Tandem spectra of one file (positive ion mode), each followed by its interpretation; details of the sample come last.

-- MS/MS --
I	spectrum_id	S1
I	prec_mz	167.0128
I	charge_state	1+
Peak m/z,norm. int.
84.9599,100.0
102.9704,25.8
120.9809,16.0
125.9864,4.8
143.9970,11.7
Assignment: Likely inorganic or metal-containing ion. Confidence 0.80. Retention 6.5 min.

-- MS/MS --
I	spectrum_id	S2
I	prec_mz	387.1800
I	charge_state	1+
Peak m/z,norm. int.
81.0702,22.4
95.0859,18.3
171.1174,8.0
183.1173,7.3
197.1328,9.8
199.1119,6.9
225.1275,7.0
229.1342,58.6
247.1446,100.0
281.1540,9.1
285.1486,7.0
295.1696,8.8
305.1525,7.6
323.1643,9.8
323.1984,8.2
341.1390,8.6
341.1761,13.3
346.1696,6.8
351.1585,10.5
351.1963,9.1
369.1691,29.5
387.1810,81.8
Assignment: Best ion formula, uncertain: C22H27O6+. Retention 7.0 min.

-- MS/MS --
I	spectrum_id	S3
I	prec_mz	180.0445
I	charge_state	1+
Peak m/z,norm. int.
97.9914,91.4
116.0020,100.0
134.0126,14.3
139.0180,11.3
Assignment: Likely calcium adduct ion: CaC6H10N3O+. Confidence 0.90. Retention 6.6 min.

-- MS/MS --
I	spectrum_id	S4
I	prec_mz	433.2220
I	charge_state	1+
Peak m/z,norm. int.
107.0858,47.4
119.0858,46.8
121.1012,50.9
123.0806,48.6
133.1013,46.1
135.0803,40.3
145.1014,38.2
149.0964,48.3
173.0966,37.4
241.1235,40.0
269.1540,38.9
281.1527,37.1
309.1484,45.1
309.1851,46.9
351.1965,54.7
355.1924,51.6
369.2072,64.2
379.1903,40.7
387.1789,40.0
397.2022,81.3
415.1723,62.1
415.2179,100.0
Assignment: Best ion formula, uncertain: C24H33O7+. Confidence 0.83. Retention 7.2 min.
Peak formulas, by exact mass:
107.0858 = C8H11+
119.0858 = C9H11+
121.1012 = C9H13+
123.0806 = C8H11O+
133.1013 = C10H13+
135.0803 = C9H11O+
145.1014 = C11H13+
149.0964 = C10H13O+
173.0966 = C12H13O+
241.1235 = C16H17O2+
269.1540 = C18H21O2+
309.1851 = C21H25O2+
351.1965 = C23H27O3+ (CH6O4 lost)
369.2072 = C23H29O4+ (CH2O2 + H2O lost)
379.1903 = C24H27O4+ (3 H2O lost)
397.2022 = C24H29O5+ (2 H2O lost)

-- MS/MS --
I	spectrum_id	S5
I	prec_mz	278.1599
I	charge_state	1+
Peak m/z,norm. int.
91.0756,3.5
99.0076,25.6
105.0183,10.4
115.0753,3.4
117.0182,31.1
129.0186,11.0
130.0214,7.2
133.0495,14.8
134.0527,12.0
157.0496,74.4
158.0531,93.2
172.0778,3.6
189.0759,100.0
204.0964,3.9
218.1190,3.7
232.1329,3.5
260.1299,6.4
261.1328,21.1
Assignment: Likely formula C12H20O6 ([M+NH4]+, ion C12H24NO6+). This scan alone may not settle the call. Confidence 0.80. Retention 6.8 min.
Peak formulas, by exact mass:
99.0076 = C4H3O3+
105.0183 = C3H5O4+
117.0182 = C4H5O4+
129.0186 = C5H5O4+
133.0495 = C5H9O4+
189.0759 = C8H13O5+ (C4H11NO lost)
261.1328 = C12H21O6+ (NH3 lost)

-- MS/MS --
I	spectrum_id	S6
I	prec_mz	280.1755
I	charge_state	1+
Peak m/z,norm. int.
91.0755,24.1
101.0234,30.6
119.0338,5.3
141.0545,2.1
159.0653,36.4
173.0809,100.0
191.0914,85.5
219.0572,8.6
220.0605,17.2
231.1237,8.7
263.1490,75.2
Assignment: Likely formula C12H22O6 ([M+NH4]+, ion C12H26NO6+). Confidence 0.99. Retention 6.7 min.
Peak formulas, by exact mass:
91.0755 = C4H11O2+
101.0234 = C4H5O3+
119.0338 = C4H7O4+
191.0914 = C8H15O5+ (C4H11NO lost)
231.1237 = C11H19O5+ (CH7NO lost)
263.1490 = C12H23O6+ (NH3 lost)
Candidates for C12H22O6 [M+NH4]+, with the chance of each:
bis(2-methoxypropyl) butanedioate, COC(C)COC(=O)CCC(=O)OCC(C)OC 15%
bis(3-methoxypropyl) butanedioate, COCCCOC(=O)CCC(=O)OCCCOC (in silico) 13%
bis(2-methoxypropyl) 2-methylpropanedioate, COC(C)COC(=O)C(C)C(=O)OCC(C)OC 3%
bis(1-methoxypropan-2-yl) butanedioate, COCC(C)OC(=O)CCC(=O)OC(C)COC (in silico) 3%
none of these 66%

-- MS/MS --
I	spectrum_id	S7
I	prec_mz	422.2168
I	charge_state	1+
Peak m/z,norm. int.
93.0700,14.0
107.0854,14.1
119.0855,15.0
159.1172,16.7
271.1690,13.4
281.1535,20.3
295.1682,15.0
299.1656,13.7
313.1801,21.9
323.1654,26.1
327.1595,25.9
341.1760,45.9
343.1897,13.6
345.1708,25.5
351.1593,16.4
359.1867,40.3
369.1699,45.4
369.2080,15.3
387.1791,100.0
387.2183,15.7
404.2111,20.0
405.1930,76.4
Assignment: Likely formula C22H28O7 ([M+NH4]+, ion C22H32NO7+). Confidence 0.93. Retention 7.1 min.
Peak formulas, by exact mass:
93.0700 = C7H9+
107.0854 = C8H11+
119.0855 = C9H11+
159.1172 = C12H15+
271.1690 = C18H23O2+
281.1535 = C19H21O2+
299.1656 = C19H23O3+
313.1801 = C20H25O3+
323.1654 = C21H23O3+ (CH9NO4 lost)
327.1595 = C20H23O4+ (C2H9NO3 lost)
341.1760 = C21H25O4+ (CH7NO3 lost)
343.1897 = C21H27O4+ (CH5NO3 lost)
345.1708 = C20H25O5+ (C2H7NO2 lost)
351.1593 = C22H23O4+ (H9NO3 lost)
359.1867 = C21H27O5+ (CH5NO2 lost)
369.1699 = C22H25O5+ (2 H2O + NH3 lost)

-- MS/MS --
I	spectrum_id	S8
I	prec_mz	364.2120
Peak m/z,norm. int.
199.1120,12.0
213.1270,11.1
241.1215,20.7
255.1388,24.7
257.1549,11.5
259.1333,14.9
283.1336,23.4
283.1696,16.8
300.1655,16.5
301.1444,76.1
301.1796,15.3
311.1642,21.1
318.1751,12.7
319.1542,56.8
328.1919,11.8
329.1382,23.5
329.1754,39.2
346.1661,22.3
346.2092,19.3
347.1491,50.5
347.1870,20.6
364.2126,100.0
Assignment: Likely formula C20H26O5 ([M+NH4]+, ion C20H30NO5+). Confidence 0.84. Retention 7.0 min.
Peak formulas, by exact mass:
199.1120 = C14H15O+
213.1270 = C15H17O+
255.1388 = C17H19O2+
257.1549 = C17H21O2+
259.1333 = C16H19O3+
283.1336 = C18H19O3+ (C2H11NO2 lost)
283.1696 = C19H23O2+ (CH7NO3 lost)
301.1444 = C18H21O4+ (C2H9NO lost)
301.1796 = C19H25O3+ (CH5NO2 lost)
311.1642 = C20H23O3+ (2 H2O + NH3 lost)
319.1542 = C18H23O5+ (C2H7N lost)
328.1919 = C20H26NO3+ (2 H2O lost)
329.1754 = C20H25O4+ (H2O + NH3 lost)
364.2126 = precursor

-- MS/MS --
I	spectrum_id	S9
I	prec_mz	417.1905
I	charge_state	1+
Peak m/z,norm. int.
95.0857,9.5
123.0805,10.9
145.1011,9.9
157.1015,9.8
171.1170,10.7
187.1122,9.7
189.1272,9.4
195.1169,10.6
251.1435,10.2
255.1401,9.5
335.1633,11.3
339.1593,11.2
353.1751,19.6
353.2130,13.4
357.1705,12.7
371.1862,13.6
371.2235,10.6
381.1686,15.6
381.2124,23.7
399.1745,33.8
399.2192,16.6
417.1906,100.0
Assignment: Likely formula C23H28O7 ([M+H]+, ion C23H29O7+). Confidence 0.72. Retention 7.2 min.
Peak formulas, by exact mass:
95.0857 = C7H11+
123.0805 = C8H11O+
145.1011 = C11H13+
157.1015 = C12H13+
171.1170 = C13H15+
187.1122 = C13H15O+
189.1272 = C13H17O+
195.1169 = C15H15+
251.1435 = C18H19O+
339.1593 = C21H23O4+ (C2H6O3 lost)
353.1751 = C22H25O4+ (CH2O2 + H2O lost)
357.1705 = C21H25O5+ (C2H4O2 lost)
371.1862 = C22H27O5+ (CH2O2 lost)
417.1906 = precursor

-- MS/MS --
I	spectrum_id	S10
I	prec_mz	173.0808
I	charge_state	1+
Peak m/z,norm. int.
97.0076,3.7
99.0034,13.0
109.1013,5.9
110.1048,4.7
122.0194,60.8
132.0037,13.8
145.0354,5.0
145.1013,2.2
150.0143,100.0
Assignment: Ion formula C8H13O4+; adduct and structure open. This ion alone may not settle the call. Much of the strong signal is not assigned to this ion. Retention 6.7 min.

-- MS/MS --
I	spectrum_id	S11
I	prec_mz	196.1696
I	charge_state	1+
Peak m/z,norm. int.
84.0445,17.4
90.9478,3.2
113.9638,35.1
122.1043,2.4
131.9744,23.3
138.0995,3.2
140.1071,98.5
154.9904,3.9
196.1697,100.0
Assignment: Likely formula C12H21NO ([M+H]+, ion C12H22NO+). Confidence 0.77. Retention 6.8 min.
Peak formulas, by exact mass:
84.0445 = C4H6NO+
140.1071 = C8H14NO+ (C4H8 lost)
196.1697 = precursor

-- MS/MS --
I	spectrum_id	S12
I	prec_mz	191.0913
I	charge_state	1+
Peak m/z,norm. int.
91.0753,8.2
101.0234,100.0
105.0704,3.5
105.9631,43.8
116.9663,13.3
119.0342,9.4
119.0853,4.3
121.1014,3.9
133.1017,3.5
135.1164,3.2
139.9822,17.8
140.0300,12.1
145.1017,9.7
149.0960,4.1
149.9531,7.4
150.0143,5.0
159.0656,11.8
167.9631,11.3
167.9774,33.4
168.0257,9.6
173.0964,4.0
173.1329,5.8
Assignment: Likely formula C8H14O5 ([M+H]+, ion C8H15O5+). Retention 6.7 min.

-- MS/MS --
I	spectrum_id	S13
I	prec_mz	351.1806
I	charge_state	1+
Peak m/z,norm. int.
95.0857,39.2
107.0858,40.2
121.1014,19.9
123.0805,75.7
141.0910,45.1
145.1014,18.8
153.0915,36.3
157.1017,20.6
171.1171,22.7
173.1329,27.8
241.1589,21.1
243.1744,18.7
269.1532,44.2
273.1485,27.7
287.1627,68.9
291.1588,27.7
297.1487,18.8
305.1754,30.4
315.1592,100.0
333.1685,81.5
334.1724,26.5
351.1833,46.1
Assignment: Likely formula C19H26O6 ([M+H]+, ion C19H27O6+). Confidence 0.87. Retention 7.0 min.
Peak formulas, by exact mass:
95.0857 = C7H11+
107.0858 = C8H11+
121.1014 = C9H13+
123.0805 = C8H11O+
141.0910 = C8H13O2+
145.1014 = C11H13+
153.0915 = C9H13O2+
157.1017 = C12H13+
171.1171 = C13H15+
173.1329 = C13H17+
241.1589 = C17H21O+
243.1744 = C17H23O+
269.1532 = C18H21O2+ (CH6O4 lost)
273.1485 = C17H21O3+ (C2H6O3 lost)
291.1588 = C17H23O4+ (C2H4O2 lost)
297.1487 = C19H21O3+ (3 H2O lost)
305.1754 = C18H25O4+ (CH2O2 lost)
315.1592 = C19H23O4+ (2 H2O lost)
351.1833 = precursor

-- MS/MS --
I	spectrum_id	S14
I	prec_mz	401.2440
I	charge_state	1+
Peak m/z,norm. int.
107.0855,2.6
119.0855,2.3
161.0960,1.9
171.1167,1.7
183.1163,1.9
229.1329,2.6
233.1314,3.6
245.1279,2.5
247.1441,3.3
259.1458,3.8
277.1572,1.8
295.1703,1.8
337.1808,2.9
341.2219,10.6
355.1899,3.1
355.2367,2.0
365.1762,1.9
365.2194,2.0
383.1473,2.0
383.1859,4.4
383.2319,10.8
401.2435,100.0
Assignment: Neutral losses: C2H4O2 to 341.2219. Small ions: 171.1167 C13H15+, 119.0855 C9H11+, 107.0855 C8H11+. No confident formula. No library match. Retention 7.1 min.

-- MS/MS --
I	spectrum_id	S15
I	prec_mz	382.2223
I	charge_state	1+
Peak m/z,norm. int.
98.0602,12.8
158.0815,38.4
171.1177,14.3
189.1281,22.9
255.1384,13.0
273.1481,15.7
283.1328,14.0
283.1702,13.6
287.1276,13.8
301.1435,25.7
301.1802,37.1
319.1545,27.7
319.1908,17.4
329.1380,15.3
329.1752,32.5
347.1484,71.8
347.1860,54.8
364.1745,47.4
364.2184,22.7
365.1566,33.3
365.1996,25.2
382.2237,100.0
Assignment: Best ion formula, uncertain: C20H32NO6+. Confidence 0.77. Retention 6.7 min.
Peak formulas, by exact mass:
158.0815 = C7H12NO3+
171.1177 = C13H15+
189.1281 = C13H17O+
255.1384 = C17H19O2+
273.1481 = C17H21O3+
283.1328 = C18H19O3+ (C2H13NO3 lost)
283.1702 = C19H23O2+ (CH9NO4 lost)
287.1276 = C17H19O4+ (C3H13NO2 lost)
301.1435 = C18H21O4+ (C2H11NO2 lost)
301.1802 = C19H25O3+ (CH7NO3 lost)
319.1545 = C18H23O5+ (C2H9NO lost)
319.1908 = C19H27O4+ (CH5NO2 lost)
329.1752 = C20H25O4+ (2 H2O + NH3 lost)
347.1860 = C20H27O5+ (H2O + NH3 lost)
382.2237 = precursor

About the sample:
Source given for the study: environmental samples
Instrument: Q Exactive
Preparation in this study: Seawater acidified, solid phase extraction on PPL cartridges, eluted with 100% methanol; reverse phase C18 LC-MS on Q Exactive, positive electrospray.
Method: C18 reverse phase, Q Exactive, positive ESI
Extract: solid phase extraction (PPL), methanol
Material: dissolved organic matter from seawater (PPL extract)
Title: Lab ETNP 2017 and 2018
